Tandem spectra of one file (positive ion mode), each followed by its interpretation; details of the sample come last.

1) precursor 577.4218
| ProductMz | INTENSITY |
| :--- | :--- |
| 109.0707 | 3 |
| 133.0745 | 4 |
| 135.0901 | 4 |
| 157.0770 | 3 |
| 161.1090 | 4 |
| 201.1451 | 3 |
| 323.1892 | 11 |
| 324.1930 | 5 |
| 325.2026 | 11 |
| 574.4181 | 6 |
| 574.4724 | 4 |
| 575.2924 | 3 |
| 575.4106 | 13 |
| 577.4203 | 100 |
No formula scored well. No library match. RT 9.8 min.

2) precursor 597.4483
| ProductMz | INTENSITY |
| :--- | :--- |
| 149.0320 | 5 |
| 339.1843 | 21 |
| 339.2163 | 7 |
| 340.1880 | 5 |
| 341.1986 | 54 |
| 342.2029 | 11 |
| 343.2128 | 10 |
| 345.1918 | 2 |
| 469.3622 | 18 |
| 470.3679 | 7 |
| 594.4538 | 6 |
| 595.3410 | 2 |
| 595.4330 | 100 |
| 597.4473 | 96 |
Tentative formulas, best first: C33H61N2O7+, score 0.19. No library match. RT 10.3 min.

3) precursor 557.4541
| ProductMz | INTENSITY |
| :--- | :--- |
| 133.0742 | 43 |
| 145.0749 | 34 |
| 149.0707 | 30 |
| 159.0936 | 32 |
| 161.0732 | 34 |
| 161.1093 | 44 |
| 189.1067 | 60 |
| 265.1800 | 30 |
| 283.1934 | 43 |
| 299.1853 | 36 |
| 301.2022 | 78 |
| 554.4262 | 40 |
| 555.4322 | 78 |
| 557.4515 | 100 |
No formula scored well. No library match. RT 10.2 min.

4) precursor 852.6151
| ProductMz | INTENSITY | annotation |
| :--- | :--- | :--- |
| 85.0673 | 4 |  |
| 113.1031 | 3 |  |
| 184.0520 | 100 |  |
| 185.0549 | 8 |  |
| 428.3087 | 5 |  |
| 632.5369 | 4 | C36H75NO5P+ |
| 665.5842 | 7 | C38H82O6P+ |
| 666.5879 | 4 |  |
| 667.6035 | 77 | C45H79O3+ |
| 668.6069 | 41 |  |
| 669.6158 | 8 | C45H81O3+ |
| 687.4786 | 3 |  |
| 849.7158 | 4 |  |
| 850.6715 | 10 |  |
Tentative composition C48H87NO9P+. Confidence 0.52. RT 9.4 min.

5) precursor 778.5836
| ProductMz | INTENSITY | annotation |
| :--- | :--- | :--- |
| 184.0520 | 10 | C12H8O2+• |
| 185.0553 | 1 |  |
| 353.2994 | 1 |  |
| 496.3197 | 1 |  |
| 639.5327 | 1 |  |
| 640.5396 | 1 |  |
| 775.5667 | 1 |  |
| 776.5902 | 1 |  |
| 776.6547 | 1 |  |
| 778.5831 | 100 | C43H81NNaO9+ (precursor) |
Tentative composition C43H81NNaO9+. Another ion of the same compound would help confirm this. Confidence 0.71. RT 9.9 min.

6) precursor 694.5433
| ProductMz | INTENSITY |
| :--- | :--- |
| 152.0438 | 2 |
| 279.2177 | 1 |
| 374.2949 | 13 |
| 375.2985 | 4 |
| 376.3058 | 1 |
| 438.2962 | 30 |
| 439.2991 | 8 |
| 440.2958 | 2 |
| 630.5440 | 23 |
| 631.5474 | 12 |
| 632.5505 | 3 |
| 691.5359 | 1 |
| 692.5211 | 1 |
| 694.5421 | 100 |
Reads as inorganic or metal-containing ion. This scan alone may not settle the call. Confidence 0.77. RT 10.7 min.

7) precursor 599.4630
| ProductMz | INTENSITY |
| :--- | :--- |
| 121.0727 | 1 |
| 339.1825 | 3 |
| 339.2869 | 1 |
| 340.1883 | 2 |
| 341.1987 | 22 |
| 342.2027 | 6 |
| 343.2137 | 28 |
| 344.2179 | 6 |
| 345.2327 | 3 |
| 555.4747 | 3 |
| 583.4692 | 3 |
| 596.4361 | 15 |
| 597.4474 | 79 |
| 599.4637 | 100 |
Tentative formulas, best first: C33H63N2O7+, score 0.17. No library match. RT 9.8 min.

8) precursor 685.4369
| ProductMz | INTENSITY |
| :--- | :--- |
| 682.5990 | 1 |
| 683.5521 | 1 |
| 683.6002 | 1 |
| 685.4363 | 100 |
Composition C42H63NaO4P+; not identified further. Another ion of the same compound would help confirm this. RT 11.0 min.

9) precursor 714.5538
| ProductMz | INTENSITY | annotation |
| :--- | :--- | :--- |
| 184.0522 | 69 | C12H8O2+• |
| 245.2105 | 4 | C14H29O3+ |
| 250.2375 | 9 |  |
| 262.2383 | 100 | C14H32NO3+ |
| 263.2414 | 23 |  |
| 272.2451 | 7 |  |
| 280.2502 | 12 |  |
| 504.4738 | 6 |  |
| 516.4740 | 23 |  |
| 517.4781 | 9 |  |
| 518.4890 | 6 |  |
| 534.4863 | 15 | C34H64NO3+ |
| 535.4885 | 7 |  |
| 696.5416 | 6 | C40H74NO8+ (loss of H2O) |
Probably HexCer 34:2;O3, C40H75NO9, as [M+H]+. Confidence 0.76. RT 9.0 min.

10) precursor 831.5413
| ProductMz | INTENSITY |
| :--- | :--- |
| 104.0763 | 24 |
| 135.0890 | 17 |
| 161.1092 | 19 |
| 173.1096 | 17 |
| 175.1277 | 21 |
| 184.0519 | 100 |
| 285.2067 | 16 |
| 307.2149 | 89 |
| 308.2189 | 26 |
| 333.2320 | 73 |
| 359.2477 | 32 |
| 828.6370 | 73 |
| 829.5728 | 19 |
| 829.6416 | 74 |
No formula scored well. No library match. RT 8.7 min.

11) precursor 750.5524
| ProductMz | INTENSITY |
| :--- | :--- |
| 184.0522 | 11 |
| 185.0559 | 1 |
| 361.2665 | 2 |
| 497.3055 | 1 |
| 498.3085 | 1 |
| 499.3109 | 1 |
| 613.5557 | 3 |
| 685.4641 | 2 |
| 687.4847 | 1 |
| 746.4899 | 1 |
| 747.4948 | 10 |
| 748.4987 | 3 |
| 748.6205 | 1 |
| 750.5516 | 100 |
Tentative composition C41H77NNaO9+. Another ion of the same compound would help confirm this. RT 9.2 min.

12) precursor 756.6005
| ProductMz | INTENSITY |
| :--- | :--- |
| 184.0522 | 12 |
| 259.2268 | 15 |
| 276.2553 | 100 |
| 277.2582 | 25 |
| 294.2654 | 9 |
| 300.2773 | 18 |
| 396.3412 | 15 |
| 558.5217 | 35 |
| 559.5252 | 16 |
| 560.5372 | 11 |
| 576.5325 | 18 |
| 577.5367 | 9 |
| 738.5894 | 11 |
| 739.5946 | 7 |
Tentative composition C43H82NO9+. This scan alone may not settle the call. RT 9.9 min.

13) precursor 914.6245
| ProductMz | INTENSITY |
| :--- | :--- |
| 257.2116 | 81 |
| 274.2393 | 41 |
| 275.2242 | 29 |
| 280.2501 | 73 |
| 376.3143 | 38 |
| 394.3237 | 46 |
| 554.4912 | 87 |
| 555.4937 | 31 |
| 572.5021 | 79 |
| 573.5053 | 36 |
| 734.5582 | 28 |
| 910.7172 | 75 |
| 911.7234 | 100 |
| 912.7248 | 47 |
Losses from the precursor: C6H12O6 to 734.5582. No formula scored well. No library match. RT 8.7 min.

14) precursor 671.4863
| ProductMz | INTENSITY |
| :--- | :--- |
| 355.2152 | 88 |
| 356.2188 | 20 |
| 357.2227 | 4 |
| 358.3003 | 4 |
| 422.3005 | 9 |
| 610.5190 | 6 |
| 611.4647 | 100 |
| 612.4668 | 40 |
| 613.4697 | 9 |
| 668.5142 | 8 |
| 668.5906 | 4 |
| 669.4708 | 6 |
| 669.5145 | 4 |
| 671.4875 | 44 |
Tentatively Uvaricin, CCCCCCCCCCC(OC(C)=O)C1CCC(C2CCC(C(O)CCCCCCCCCCCCC3=CC(C)OC3=O)O2)O1 or a related isomer (C39H68O7, [M+Na]+). RT 10.0 min.

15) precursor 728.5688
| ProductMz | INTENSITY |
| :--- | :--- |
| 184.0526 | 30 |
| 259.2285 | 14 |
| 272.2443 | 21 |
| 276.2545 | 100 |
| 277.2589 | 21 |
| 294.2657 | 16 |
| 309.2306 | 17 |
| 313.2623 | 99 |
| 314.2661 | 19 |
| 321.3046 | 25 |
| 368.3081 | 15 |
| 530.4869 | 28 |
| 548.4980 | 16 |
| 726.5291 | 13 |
Tentative composition C41H78NO9+. RT 9.3 min.

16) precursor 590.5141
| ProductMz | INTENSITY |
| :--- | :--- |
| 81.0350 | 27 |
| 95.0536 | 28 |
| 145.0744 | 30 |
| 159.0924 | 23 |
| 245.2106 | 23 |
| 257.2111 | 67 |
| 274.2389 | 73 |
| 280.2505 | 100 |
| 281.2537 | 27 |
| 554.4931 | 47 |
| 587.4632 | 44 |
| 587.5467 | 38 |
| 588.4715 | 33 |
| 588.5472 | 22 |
Losses from the precursor: 2 H2O to 554.4931. No formula scored well. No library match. RT 10.1 min.

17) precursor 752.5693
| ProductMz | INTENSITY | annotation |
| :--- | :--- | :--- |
| 179.1581 | 24 |  |
| 257.2117 | 80 | C15H29O3+ |
| 274.2394 | 49 |  |
| 275.2248 | 37 | C18H29NO+• |
| 280.2501 | 100 |  |
| 281.2541 | 18 |  |
| 376.3134 | 36 | C28H40+• |
| 394.3253 | 26 |  |
| 536.4797 | 23 |  |
| 554.4916 | 72 | C37H64NO2+ |
| 555.4950 | 31 |  |
| 572.5015 | 43 |  |
| 573.5071 | 19 |  |
| 750.5574 | 17 |  |
Tentative composition C43H78NO9+. Another ion of the same compound would help confirm this. Confidence 0.76. RT 9.3 min.

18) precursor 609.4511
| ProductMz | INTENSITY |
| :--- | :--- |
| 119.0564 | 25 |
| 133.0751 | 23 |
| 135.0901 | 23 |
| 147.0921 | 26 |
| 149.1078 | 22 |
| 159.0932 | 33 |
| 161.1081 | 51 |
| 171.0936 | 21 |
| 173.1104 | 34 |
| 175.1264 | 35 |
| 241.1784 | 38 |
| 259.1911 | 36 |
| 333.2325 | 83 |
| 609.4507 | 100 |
By mass alone: 149.1078 C9H13N2+, 147.0921 C9H11N2+. No formula scored well. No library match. RT 8.7 min.

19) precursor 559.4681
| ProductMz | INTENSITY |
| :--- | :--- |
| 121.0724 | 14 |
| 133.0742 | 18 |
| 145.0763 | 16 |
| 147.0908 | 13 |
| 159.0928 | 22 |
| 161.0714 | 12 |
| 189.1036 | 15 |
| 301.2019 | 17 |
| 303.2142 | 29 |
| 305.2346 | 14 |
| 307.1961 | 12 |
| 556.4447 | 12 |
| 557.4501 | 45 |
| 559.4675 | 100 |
By mass alone: 145.0763 C9H9N2+. No formula scored well. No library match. RT 10.3 min.

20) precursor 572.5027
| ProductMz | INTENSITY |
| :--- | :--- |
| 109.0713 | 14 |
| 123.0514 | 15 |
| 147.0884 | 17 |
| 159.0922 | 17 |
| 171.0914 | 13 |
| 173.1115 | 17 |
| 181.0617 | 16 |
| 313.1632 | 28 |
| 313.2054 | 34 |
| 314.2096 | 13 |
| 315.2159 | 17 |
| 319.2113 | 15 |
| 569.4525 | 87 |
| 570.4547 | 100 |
By mass alone: 171.0914 C11H11N2+, 159.0922 C10H11N2+. No formula scored well. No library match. RT 10.1 min.

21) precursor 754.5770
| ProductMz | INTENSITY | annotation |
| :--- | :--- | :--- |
| 154.9858 | 10 |  |
| 184.0527 | 37 |  |
| 269.2126 | 8 |  |
| 303.2043 | 23 |  |
| 321.3035 | 19 |  |
| 330.2685 | 17 |  |
| 349.1918 | 11 | C20H30O3P+ |
| 361.2645 | 42 |  |
| 362.2694 | 9 |  |
| 392.2840 | 12 |  |
| 613.5547 | 100 | C41H73O3+ |
| 614.5578 | 51 |  |
| 615.5623 | 13 |  |
| 752.6041 | 13 |  |
Tentative composition C43H81NO7P+. Confidence 0.52. RT 8.6 min.

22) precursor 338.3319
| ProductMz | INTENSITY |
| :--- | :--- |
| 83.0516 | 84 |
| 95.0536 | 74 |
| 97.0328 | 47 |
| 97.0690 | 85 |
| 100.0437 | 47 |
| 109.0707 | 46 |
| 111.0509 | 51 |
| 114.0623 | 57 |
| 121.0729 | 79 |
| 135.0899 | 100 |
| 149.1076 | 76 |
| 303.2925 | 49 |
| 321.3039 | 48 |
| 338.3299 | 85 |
Losses from the precursor: NH3 to 321.3039. No formula scored well. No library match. RT 8.7 min.

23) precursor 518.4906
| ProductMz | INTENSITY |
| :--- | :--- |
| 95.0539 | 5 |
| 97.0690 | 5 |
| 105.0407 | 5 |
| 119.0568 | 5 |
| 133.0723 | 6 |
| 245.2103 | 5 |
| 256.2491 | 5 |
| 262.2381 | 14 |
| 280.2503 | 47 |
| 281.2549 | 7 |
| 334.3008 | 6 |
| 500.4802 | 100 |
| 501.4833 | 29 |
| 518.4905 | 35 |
Losses from the precursor: H2O to 500.4802. Tentative formulas, best first: C29H64N3O4+, score 0.08. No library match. RT 9.0 min.

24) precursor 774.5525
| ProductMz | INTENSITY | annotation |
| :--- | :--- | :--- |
| 184.0524 | 26 | C12H8O2+• |
| 185.0555 | 1 |  |
| 346.2626 | 2 |  |
| 494.3047 | 1 |  |
| 612.4995 | 2 | C39H66NO4+ |
| 613.5027 | 1 |  |
| 771.5533 | 1 |  |
| 772.5113 | 1 |  |
| 772.6246 | 1 |  |
| 774.5522 | 100 | C43H77NNaO9+ (precursor) |
Probably HexCer 37:4;O3, C43H77NO9, as [M+Na]+. This scan alone may not settle the call. Confidence 0.79. RT 9.4 min.

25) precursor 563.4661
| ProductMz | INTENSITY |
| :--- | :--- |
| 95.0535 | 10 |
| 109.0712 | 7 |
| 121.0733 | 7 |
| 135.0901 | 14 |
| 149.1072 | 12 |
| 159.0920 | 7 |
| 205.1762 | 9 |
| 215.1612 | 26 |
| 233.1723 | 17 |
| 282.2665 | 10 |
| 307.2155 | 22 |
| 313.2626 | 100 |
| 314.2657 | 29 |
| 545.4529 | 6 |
By mass alone: 159.0920 C10H11N2+, 149.1072 C9H13N2+. No formula scored well. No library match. RT 9.6 min.

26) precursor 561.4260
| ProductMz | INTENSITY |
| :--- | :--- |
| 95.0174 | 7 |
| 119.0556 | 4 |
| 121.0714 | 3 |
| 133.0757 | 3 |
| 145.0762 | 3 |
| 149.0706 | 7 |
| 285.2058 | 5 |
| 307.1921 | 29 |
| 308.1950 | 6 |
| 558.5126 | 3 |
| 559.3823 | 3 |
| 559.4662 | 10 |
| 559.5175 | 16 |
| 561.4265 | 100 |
By mass alone: 145.0762 C9H9N2+, 133.0757 C8H9N2+. No formula scored well. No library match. RT 10.7 min.

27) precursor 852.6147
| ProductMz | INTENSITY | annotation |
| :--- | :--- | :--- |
| 85.0666 | 6 |  |
| 141.1379 | 6 |  |
| 184.0519 | 62 |  |
| 415.3139 | 8 |  |
| 428.3102 | 8 |  |
| 665.5872 | 13 | C45H77O3+ |
| 666.5842 | 9 | C44H76NO3+ |
| 667.6033 | 100 | C45H79O3+ |
| 668.6065 | 66 |  |
| 669.6063 | 11 |  |
| 793.4852 | 14 |  |
| 794.4976 | 8 |  |
| 850.6704 | 8 |  |
| 850.7150 | 6 |  |
Tentative composition C48H87NO9P+. Confidence 0.52. RT 8.7 min.

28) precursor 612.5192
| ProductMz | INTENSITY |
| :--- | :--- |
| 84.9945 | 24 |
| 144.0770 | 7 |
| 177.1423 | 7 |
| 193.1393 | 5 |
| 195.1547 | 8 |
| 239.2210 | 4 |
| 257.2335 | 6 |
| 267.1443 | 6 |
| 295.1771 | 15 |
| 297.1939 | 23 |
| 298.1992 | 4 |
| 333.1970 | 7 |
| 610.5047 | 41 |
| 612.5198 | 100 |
By mass alone: 144.0770 C5H10N3O2+. No formula scored well. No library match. RT 9.1 min.

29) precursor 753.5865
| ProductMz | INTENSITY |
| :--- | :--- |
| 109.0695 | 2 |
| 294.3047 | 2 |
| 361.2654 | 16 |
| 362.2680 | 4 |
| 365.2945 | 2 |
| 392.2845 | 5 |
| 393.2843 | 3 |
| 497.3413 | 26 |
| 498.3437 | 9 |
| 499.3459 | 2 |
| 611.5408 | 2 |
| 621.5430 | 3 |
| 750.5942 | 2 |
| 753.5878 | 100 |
Losses from the precursor: C5H8O4 to 621.5430. No formula scored well. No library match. RT 10.9 min.

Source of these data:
Species: Sarcophyton glaucum
Instrument: maXis
Sample: setting: Short Drop-Off; material: soft coral crude extract; method: C18 reverse phase, ESI positive, maXis; strain: S. glaucum clade F; extract: dichloromethane-methanol (1:1); latitude and longitude as deposited: 7.27 N, 134.53 E
Data set: Sarcophyton coral samples from Palau
Tags: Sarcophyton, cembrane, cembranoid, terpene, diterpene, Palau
